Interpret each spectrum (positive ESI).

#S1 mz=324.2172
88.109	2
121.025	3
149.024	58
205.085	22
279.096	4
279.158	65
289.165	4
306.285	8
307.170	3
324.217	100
Tentative composition C18H30NO4+. This spectrum alone may not be enough to confirm it. Confidence 0.81. Elutes at 202 s.
Peaks:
- 149.024 C8H5O3+
- 279.158 C16H23O4+
- 324.217 C18H30NO4+ precursor
Candidates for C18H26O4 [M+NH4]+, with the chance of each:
- Dipentyl phthalate, CCCCCOC(=O)c1ccccc1C(=O)OCCCCC: 0.28
- not listed: 0.72

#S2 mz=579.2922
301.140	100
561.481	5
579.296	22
Tentative composition C32H44NaO8+. Confidence 0.86. Elutes at 203 s.
Peaks:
- 301.140 C16H22NaO4+
- 579.296 C32H44NaO8+ precursor

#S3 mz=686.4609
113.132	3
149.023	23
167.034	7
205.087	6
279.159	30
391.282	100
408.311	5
Tentative composition C40H64NO8+. This ion alone may not settle the call. Confidence 0.82. Elutes at 203 s.
Peaks:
- 149.023 C8H5O3+
- 167.034 C8H7O4+
- 279.159 C16H23O4+
- 391.282 C24H39O4+
- 408.311 C24H42NO4+

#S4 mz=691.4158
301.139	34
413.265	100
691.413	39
Tentative composition C40H60NaO8+. Confidence 0.64. Elutes at 204 s.
Peaks:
- 301.139 C16H22NaO4+
- 413.265 C24H38NaO4+
- 691.413 C40H60NaO8+ precursor

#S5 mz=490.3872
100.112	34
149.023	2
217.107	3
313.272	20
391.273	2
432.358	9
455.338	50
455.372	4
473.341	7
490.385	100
C30H52NO4+; most likely C30H51NO4 as [M+H]+. No structure assigned. Confidence 0.71. Elutes at 206 s.
Peaks:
- 100.112 C6H14N+
- 313.272 C19H37O3+
- 432.358 C28H48O3+•
- 490.385 C30H52NO4+ precursor

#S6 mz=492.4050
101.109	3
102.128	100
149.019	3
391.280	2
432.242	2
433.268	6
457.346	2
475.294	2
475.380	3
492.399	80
Tentative formulas, best first: C30H54NO4+, score 0.79. Fragments with one fitting formula: 102.128 C6H16N+. Elutes at 206 s.

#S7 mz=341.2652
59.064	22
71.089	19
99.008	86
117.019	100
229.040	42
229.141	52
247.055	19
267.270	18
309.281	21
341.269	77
Fragments with one fitting formula: 99.008 C4H3O3+. Elutes at 209 s.

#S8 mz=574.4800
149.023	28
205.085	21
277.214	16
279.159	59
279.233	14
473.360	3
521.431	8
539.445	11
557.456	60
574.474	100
Tentative formulas, best first: C34H65NNaO4+, score 0.13. Mass differences fit H2O + NH3 to 539.445. Elutes at 211 s.

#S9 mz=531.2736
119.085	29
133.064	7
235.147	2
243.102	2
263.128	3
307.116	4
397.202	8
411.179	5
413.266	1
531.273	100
Tentative formulas, best first: C33H39O6+, score 0.55. If C33H39O6+: fragment formulas: 411.179 C24H27O6+, 397.202 C24H29O5+, 307.116 C16H19O6+, 263.128 C15H19O4+, 243.102 C15H15O3+, 235.147 C18H19+, 133.064 C9H9O+, 119.085 C9H11+. Elutes at 215 s.

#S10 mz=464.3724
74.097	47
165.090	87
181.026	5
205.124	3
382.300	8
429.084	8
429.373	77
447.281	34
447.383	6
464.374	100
Tentative composition C28H50NO4+. A better scan would help confirm this. Elutes at 220 s.

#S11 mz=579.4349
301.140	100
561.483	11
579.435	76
Tentative formulas, best first: C33H59N2O6+, score 0.08. Elutes at 221 s.

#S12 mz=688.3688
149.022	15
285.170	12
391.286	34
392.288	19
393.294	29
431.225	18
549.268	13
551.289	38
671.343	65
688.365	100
Mass differences fit NH3 to 671.343. Elutes at 224 s.

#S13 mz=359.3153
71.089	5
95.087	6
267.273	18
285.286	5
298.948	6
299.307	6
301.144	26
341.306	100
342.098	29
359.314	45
A weak lead: MG 18:0, C21H42O4, [M+H]+. A better scan would help confirm this. Confidence 0.67. Elutes at 225 s.
Peaks:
- 341.306 C21H41O3+
- 359.314 C21H43O4+ precursor

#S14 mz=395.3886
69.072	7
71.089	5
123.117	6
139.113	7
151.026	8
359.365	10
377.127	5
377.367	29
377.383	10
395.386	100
Tentative composition C26H51O2+. Elutes at 225 s.

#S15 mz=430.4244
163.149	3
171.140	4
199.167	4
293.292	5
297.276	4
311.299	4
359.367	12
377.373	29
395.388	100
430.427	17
C26H56NO3+; most likely C26H52O3 as [M+NH4]+. No structure assigned. A better scan would help confirm this. Confidence 0.89. Elutes at 225 s.
Peaks:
- 359.367 C26H47+
- 395.388 C26H51O2+
- 430.427 C26H56NO3+ precursor
Candidates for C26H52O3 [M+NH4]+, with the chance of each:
- 9-hydroxyhexacosanoic acid, CCCCCCCCCCCCCCCCCC(O)CCCCCCCC(=O)O: 0.05
- 12-hydroxyhexacosanoic acid, CCCCCCCCCCCCCCC(O)CCCCCCCCCCC(=O)O: 0.03
- 20-hydroxyhexacosanoic acid, CCCCCCC(O)CCCCCCCCCCCCCCCCCCC(=O)O: 0.03
- not listed: 0.89

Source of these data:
Study design: Serum from people with fatty liver disease (NAFLD/NASH) was collected at baseline and after 1 and 12 months of subcutaneous leptin treatment. The study asks how the serum metabolome changes during leptin administration.
Method: positive mode QTOF
Run type: pooled QC
Data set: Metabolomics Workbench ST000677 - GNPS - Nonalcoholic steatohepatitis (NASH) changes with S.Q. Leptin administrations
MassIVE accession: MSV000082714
